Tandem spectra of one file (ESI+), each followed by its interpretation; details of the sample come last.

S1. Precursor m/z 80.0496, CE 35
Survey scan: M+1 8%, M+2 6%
m/z 80.0499 (I=100) = C5H6N+ precursor, m/z 53.0389 (I=8) = C4H5+, m/z 59.7836 (I=1), m/z 56.0937 (I=1)
Which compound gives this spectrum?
Composition C5H6N+; not identified further. This scan alone may not settle the call. Confidence 0.97. Retention time: 20.9 min.

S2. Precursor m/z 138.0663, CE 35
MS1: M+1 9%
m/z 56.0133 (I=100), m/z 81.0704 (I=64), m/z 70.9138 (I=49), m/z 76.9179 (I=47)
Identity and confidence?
Composition C6H8N3O+; not identified further. Much of the strong signal is not assigned to this ion. Retention time: 21.1 min.

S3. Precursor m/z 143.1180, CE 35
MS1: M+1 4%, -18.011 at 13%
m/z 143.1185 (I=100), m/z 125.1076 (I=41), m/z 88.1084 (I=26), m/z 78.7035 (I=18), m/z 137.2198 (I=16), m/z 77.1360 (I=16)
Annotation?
Composition C7H15N2O+; not identified further. This scan alone may not settle the call. Retention time: 21.1 min.

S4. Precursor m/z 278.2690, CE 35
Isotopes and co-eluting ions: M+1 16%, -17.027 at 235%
m/z 59.0495 (I=100) = C3H7O+, m/z 103.0759 (I=82) = C5H11O2+, m/z 57.0703 (I=40) = C4H9+, m/z 71.0860 (I=35) = C5H11+, m/z 85.1017 (I=25) = C6H13+, m/z 121.0863 (I=13) = C5H13O3+, m/z 219.0576 (I=8), m/z 149.0238 (I=4),
m/z 263.2763 (I=4), m/z 131.0709 (I=3), m/z 238.9711 (I=3), m/z 248.8219 (I=3), m/z 221.9453 (I=3), m/z 53.0217 (I=3), m/z 148.1761 (I=3), m/z 136.9657 (I=3)
What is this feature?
Tentatively 1-[2-(2-methoxyethoxy)ethoxy]decane, CCCCCCCCCCOCCOCCOC or a related isomer (C15H32O3, [M+NH4]+). Confidence 0.52. Retention time: 21.0 min.
Ranked candidates for C15H32O3 [M+NH4]+: 0.52 1-[2-(2-methoxyethoxy)ethoxy]decane, CCCCCCCCCCOCCOCCOC; 0.04 2-(1-decoxypropan-2-yloxy)ethanol, CCCCCCCCCCOCC(C)OCCO; 0.44 none of these

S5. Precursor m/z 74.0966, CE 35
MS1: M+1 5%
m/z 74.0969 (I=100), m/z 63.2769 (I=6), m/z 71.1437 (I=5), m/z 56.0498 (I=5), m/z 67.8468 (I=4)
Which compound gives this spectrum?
Tentative composition C4H12N+. This scan alone may not settle the call. Retention time: 21.0 min.

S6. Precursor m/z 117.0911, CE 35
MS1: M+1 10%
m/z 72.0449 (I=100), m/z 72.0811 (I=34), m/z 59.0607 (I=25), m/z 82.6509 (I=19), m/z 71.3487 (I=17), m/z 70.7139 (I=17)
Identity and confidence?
Ion C6H13O2+, likely [M+H]+ of C6H12O2; structure open. Much of the strong signal is not assigned to this ion. Retention time: 21.1 min.

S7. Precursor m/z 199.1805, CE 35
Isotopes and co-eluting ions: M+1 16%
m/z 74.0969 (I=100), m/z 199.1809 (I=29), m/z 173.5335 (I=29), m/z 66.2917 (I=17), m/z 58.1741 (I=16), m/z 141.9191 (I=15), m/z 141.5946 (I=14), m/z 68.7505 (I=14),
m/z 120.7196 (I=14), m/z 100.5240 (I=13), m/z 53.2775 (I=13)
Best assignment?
Composition C11H23N2O+; not identified further. This scan alone may not settle the call. Much of the strong signal is not assigned to this ion. Retention time: 21.1 min.

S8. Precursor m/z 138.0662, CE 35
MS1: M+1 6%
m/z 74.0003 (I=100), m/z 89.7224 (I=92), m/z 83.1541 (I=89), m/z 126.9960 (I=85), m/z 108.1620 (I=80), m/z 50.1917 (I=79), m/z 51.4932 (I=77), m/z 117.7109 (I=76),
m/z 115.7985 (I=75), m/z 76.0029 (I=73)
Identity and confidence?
Tentative composition C6H8N3O+. Much of the strong signal is not assigned to this ion. Retention time: 21.0 min.

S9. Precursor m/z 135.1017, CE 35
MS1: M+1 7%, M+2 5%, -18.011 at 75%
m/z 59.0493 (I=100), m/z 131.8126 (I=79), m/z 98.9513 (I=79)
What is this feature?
Composition C6H15O3+; not identified further. This scan alone may not settle the call. Much of the strong signal is not assigned to this ion. Retention time: 21.0 min.

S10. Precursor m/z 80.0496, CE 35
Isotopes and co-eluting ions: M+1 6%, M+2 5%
m/z 80.0500 (I=100) = C5H6N+ precursor, m/z 53.0390 (I=7) = C4H5+, m/z 72.9752 (I=1), m/z 73.4984 (I=1), m/z 56.1732 (I=1), m/z 69.4624 (I=1)
Which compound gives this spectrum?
Composition C5H6N+; not identified further. This scan alone may not settle the call. Confidence 0.97. Retention time: 21.0 min.

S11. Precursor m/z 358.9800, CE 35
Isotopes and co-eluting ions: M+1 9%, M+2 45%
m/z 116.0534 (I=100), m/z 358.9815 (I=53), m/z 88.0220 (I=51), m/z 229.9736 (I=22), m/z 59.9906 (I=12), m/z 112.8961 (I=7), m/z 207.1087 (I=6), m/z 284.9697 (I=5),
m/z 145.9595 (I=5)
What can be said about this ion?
Reads as aluminium adduct ion (AlC15H8O7S+). Confidence 0.62. Retention time: 21.0 min.

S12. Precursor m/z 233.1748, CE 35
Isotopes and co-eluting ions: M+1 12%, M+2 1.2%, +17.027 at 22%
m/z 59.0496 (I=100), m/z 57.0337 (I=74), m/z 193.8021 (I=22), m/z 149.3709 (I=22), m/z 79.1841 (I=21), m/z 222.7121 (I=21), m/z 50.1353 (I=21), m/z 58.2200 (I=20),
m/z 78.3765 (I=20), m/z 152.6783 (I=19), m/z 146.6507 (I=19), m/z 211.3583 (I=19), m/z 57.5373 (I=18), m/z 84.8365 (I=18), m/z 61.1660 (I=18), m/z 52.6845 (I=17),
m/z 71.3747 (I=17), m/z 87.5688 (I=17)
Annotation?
Composition C12H25O4+; not identified further. Much of the strong signal is not assigned to this ion. Retention time: 21.1 min.

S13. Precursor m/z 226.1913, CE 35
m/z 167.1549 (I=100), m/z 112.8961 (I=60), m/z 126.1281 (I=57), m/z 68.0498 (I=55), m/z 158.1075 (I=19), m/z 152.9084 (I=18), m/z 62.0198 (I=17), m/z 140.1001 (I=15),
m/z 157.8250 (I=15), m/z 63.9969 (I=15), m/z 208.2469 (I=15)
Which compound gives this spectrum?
No confident match or formula. Retention time: 21.0 min.

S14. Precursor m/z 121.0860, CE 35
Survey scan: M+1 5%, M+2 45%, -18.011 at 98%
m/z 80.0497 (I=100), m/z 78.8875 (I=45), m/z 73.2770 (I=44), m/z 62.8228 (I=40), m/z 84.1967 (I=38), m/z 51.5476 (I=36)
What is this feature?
Composition C5H13O3+; not identified further. This scan alone may not settle the call. Much of the strong signal is not assigned to this ion. Retention time: 21.1 min.

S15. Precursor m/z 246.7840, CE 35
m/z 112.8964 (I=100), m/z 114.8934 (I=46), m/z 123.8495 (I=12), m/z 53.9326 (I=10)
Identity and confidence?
Reads as inorganic or metal-containing ion. This scan alone may not settle the call. Confidence 0.78. Retention time: 21.1 min.

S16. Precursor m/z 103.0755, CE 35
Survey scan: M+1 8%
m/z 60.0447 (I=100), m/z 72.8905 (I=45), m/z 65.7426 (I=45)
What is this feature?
Composition C5H11O2+; not identified further. This scan alone may not settle the call. Much of the strong signal is not assigned to this ion. Retention time: 21.1 min.

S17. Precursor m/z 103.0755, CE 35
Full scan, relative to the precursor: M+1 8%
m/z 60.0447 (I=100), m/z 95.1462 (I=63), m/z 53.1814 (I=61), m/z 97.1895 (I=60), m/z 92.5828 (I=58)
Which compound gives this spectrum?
Composition C5H11O2+; not identified further. This scan alone may not settle the call. Much of the strong signal is not assigned to this ion. Retention time: 21.0 min.

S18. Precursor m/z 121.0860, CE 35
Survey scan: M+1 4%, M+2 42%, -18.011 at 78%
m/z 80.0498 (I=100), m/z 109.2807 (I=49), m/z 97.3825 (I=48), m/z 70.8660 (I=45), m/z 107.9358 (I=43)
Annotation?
Composition C5H13O3+; not identified further. This scan alone may not settle the call. Much of the strong signal is not assigned to this ion. Retention time: 21.0 min.

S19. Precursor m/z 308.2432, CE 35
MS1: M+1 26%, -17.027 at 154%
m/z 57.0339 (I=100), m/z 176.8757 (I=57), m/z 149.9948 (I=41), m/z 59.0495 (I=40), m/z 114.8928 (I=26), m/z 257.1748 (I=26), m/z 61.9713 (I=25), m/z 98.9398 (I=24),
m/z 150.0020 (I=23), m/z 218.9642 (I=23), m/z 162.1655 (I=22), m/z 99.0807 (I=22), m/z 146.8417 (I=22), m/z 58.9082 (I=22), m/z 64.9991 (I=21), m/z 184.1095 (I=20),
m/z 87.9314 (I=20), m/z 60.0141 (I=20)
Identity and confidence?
Tentative composition C15H34NO5+. Another ion of the same compound would help confirm this. Much of the strong signal is not assigned to this ion. Retention time: 21.0 min.

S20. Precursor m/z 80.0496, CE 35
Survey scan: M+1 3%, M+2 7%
m/z 80.0499 (I=100) = C5H6N+ precursor, m/z 53.0390 (I=10) = C4H5+, m/z 64.9782 (I=1)
What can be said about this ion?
Composition C5H6N+; not identified further. This scan alone may not settle the call. Confidence 0.97. Retention time: 21.1 min.

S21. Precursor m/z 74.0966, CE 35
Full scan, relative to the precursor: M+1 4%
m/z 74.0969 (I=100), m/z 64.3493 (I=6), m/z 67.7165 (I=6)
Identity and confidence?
Tentative composition C4H12N+. This scan alone may not settle the call. Retention time: 20.9 min.

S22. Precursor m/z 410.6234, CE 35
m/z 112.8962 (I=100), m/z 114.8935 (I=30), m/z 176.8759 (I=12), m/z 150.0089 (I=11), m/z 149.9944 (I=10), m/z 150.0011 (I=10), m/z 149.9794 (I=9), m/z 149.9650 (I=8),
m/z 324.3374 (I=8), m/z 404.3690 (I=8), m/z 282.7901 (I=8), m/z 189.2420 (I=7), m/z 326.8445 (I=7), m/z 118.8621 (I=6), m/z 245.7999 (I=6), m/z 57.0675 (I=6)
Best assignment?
Reads as inorganic or metal-containing ion. This scan alone may not settle the call. Confidence 0.78. Retention time: 20.9 min.

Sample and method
Source: Vibrio cholerae
Acquired on: Thermo Fusion Orbitrap
This injection: strain: N16961 background; material: bacterial cells; method: hilic pos; factor: mutanat; sample source: Bacterial origin
Title: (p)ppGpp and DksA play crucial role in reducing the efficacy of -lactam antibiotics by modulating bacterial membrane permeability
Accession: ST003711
